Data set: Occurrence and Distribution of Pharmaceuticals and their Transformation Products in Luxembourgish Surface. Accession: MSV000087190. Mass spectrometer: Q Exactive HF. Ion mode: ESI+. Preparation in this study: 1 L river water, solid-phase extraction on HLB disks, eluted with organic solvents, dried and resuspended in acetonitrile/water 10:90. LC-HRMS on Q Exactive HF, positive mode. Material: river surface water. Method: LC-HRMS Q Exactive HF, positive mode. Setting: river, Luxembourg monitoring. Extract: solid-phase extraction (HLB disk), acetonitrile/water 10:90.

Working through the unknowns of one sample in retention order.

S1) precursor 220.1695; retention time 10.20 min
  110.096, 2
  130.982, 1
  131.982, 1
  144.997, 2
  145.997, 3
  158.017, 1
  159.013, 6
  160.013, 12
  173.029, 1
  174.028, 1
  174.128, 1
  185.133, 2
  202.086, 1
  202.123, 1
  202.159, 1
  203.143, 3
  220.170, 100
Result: Tentative composition C14H22NO+.

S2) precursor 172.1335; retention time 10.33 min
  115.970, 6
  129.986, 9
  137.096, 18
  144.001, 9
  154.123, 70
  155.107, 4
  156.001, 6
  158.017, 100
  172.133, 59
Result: The ion is C9H18NO2+.

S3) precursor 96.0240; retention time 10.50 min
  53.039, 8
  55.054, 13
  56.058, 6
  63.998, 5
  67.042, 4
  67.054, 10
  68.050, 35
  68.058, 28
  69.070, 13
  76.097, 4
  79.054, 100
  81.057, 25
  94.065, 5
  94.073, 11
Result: No annotation.

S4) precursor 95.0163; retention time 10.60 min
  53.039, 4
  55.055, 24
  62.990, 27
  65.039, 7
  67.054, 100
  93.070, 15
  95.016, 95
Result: C2H7O2S+; most likely C2H6O2S as [M+H]+. No structure assigned.

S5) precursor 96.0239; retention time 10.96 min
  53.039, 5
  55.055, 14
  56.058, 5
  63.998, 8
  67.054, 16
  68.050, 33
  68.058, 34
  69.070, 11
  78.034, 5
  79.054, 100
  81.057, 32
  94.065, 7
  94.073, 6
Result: No confident match or formula.

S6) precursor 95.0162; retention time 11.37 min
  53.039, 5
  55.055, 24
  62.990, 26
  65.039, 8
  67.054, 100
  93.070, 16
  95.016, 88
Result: C2H7O2S+; most likely C2H6O2S as [M+H]+. No structure assigned.

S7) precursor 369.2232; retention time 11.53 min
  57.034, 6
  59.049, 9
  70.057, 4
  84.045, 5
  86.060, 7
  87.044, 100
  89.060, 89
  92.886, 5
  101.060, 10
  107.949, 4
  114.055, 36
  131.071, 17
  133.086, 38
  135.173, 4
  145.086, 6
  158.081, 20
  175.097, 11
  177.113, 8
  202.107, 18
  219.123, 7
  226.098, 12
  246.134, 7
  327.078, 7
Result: Tentative composition C15H33N2O8+. Another ion of the same compound would help confirm this.
Peaks: m/z 57.034 C3H5O+; m/z 59.049 C3H7O+; m/z 84.045 C4H6NO+; m/z 86.060 C4H8NO+; m/z 87.044 C4H7O2+; m/z 89.060 C4H9O2+; m/z 101.060 C5H9O2+; m/z 114.055 C5H8NO2+; m/z 131.071 C6H11O3+; m/z 133.086 C6H13O3+; m/z 145.086 C7H13O3+; m/z 158.081 C7H12NO3+; m/z 175.097 C8H15O4+ (C7H18N2O4 lost); m/z 177.113 C8H17O4+ (C7H16N2O4 lost); m/z 202.107 C9H16NO4+ (C6H17NO4 lost); m/z 219.123 C10H19O5+ (C5H14N2O3 lost)

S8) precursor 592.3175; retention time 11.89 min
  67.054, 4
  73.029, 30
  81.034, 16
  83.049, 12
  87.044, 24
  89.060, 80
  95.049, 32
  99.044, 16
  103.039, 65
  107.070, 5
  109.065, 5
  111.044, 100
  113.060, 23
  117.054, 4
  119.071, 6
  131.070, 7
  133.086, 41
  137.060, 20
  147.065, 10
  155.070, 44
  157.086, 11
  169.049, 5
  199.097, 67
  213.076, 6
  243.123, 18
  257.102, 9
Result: Low-mass fragments fit 157.086 C8H13O3+, 155.070 C8H11O3+, 147.065 C6H11O4+, 133.086 C6H13O3+, 131.070 C6H11O3+, 119.071 C5H11O3+, 113.060 C6H9O2+, 111.044 C6H7O2+, 107.070 C4H11O3+, 103.039 C4H7O3+, 99.044 C5H7O2+, 95.049 C6H7O+, 89.060 C4H9O2+, 87.044 C4H7O2+, 83.049 C5H7O+, 81.034 C5H5O+, 73.029 C3H5O2+. Tentative formulas, best first: C24H50NO15+, score 0.45.
